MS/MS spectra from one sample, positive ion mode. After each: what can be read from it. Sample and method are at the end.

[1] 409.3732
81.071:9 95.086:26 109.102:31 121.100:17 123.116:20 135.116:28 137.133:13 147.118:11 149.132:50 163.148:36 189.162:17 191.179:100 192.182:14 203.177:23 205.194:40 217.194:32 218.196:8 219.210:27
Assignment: By mass alone: 137.133 C10H17+, 109.102 C8H13+, 95.086 C7H11+, 81.071 C6H9+. Retention 19.2 min.

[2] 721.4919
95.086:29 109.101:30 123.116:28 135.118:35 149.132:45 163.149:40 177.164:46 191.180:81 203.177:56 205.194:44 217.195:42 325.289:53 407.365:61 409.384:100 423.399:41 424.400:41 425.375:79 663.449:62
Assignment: By mass alone: 163.149 C12H19+, 135.118 C10H15+, 95.086 C7H11+. Retention 19.2 min.

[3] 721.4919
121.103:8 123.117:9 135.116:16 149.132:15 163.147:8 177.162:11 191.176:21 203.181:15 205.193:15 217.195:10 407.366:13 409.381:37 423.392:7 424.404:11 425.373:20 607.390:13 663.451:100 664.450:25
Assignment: By mass alone: 121.103 C9H13+. Retention 19.2 min.

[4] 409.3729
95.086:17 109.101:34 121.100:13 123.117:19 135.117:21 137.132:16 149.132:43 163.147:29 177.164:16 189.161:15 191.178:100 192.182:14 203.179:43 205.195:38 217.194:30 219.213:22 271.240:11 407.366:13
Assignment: By mass alone: 95.086 C7H11+. Retention 19.1 min.

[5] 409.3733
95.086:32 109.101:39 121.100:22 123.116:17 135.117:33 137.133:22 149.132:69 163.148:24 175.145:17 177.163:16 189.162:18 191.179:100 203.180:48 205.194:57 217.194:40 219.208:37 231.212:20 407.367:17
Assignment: By mass alone: 135.117 C10H15+. Retention 19.4 min.

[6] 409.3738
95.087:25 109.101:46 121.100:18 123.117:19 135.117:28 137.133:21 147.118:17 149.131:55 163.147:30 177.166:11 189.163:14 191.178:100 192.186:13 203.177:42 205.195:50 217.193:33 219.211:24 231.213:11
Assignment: Formula candidates: C25H49N2O2+ (93% of fragment height). By mass alone: 137.133 C10H17+, 95.087 C7H11+. Retention 19.4 min.

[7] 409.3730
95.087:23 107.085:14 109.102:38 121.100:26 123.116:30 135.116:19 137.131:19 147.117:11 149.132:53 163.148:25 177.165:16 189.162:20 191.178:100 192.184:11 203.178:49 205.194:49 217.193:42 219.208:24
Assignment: By mass alone: 109.102 C8H13+, 95.087 C7H11+. Retention 19.1 min.

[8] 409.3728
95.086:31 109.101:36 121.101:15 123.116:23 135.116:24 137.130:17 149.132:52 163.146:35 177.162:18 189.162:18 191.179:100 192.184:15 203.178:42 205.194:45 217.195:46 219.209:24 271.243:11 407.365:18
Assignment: By mass alone: 95.086 C7H11+. Retention 19.4 min.

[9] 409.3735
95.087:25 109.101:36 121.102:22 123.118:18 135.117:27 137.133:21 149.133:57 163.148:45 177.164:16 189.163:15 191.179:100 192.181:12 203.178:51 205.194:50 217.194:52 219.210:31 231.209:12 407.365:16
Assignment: By mass alone: 137.133 C10H17+, 135.117 C10H15+, 123.118 C9H15+, 121.102 C9H13+, 95.087 C7H11+. Retention 19.6 min.

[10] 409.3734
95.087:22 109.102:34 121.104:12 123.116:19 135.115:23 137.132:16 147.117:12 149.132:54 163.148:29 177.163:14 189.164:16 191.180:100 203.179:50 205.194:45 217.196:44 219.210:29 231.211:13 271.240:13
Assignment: By mass alone: 109.102 C8H13+, 95.087 C7H11+. Retention 19.6 min.

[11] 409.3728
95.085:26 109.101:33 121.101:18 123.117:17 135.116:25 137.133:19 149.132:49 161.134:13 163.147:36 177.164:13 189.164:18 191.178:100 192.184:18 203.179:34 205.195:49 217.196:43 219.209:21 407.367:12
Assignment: By mass alone: 137.133 C10H17+, 123.117 C9H15+. Retention 19.5 min.

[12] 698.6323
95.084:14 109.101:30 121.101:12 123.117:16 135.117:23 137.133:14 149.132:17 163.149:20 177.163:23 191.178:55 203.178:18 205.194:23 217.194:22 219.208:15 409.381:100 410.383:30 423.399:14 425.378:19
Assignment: By mass alone: 163.149 C12H19+, 137.133 C10H17+, 123.117 C9H15+. Retention 19.5 min.

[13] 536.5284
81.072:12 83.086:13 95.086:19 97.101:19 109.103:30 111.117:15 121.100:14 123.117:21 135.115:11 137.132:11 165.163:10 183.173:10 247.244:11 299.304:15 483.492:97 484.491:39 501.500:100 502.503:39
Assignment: By mass alone: 111.117 C8H15+, 109.103 C8H13+, 97.101 C7H13+, 95.086 C7H11+, 83.086 C6H11+. Retention 19.3 min.

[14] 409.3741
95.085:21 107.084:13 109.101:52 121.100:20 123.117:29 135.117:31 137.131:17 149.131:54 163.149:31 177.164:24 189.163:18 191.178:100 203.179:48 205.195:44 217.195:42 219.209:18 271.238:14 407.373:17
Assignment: Formula candidates: C25H49N2O2+ (90% of fragment height). By mass alone: 163.149 C12H19+, 135.117 C10H15+, 123.117 C9H15+. Retention 19.5 min.

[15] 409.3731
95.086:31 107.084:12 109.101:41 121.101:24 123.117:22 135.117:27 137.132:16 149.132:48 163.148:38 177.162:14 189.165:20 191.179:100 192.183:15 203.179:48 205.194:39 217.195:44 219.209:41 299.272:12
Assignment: By mass alone: 135.117 C10H15+, 123.117 C9H15+. Retention 19.5 min.

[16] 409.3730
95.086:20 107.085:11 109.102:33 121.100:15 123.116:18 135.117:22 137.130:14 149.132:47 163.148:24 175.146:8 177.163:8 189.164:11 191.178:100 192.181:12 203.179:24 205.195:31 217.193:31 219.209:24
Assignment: By mass alone: 163.148 C12H19+, 109.102 C8H13+, 95.086 C7H11+. Retention 19.2 min.

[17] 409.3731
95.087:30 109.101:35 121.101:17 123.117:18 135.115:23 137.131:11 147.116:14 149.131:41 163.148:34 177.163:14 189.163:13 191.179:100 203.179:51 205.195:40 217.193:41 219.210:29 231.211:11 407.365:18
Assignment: By mass alone: 95.087 C7H11+. Retention 19.4 min.

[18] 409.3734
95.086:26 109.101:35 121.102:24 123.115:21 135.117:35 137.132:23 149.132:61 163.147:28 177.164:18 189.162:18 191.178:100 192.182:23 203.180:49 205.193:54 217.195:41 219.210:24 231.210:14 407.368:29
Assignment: The ion at 205.193 would be the monomer if this is a proton-bound dimer. By mass alone: 135.117 C10H15+, 121.102 C9H13+. Retention 19.4 min.

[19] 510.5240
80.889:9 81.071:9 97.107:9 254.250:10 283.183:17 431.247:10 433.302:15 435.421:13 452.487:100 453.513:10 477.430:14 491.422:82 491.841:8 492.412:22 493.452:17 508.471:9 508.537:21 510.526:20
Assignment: By mass alone: 81.071 C6H9+. Retention 19.2 min.

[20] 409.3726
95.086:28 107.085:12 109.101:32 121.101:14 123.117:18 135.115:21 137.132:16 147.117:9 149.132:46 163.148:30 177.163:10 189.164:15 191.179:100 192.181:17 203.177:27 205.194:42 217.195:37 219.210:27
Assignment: By mass alone: 163.148 C12H19+. Retention 19.2 min.

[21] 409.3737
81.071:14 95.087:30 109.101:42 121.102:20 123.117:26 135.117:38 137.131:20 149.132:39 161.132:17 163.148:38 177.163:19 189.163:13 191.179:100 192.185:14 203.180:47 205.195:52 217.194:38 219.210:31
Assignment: By mass alone: 123.117 C9H15+, 121.102 C9H13+, 95.087 C7H11+, 81.071 C6H9+. Retention 19.5 min.

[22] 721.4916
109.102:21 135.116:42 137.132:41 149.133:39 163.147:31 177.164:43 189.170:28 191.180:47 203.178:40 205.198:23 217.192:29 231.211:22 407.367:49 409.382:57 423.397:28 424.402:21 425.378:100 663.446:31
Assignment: By mass alone: 149.133 C11H17+, 109.102 C8H13+. Retention 19.4 min.

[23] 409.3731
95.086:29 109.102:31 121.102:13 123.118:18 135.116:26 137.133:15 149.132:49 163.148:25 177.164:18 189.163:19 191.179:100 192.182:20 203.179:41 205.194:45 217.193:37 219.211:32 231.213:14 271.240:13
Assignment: By mass alone: 137.133 C10H17+, 123.118 C9H15+, 121.102 C9H13+, 109.102 C8H13+, 95.086 C7H11+. Retention 19.5 min.

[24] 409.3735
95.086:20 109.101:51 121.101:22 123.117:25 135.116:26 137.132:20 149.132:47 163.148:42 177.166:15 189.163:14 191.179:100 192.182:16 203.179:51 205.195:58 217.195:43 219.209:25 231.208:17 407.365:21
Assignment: By mass alone: 123.117 C9H15+, 109.101 C8H13+, 95.086 C7H11+. Retention 19.5 min.

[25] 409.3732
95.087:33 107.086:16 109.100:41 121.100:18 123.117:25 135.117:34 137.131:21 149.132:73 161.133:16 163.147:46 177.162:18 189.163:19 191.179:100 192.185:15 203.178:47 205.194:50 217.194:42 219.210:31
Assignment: By mass alone: 123.117 C9H15+, 95.087 C7H11+. Retention 19.5 min.

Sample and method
Source given for the study: eudicotyledons
Mass spectrometer: Maxis II q-TOF
Preparation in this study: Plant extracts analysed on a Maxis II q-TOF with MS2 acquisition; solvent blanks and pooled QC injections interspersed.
Sample: material: stem
Study: Various plant parts
MassIVE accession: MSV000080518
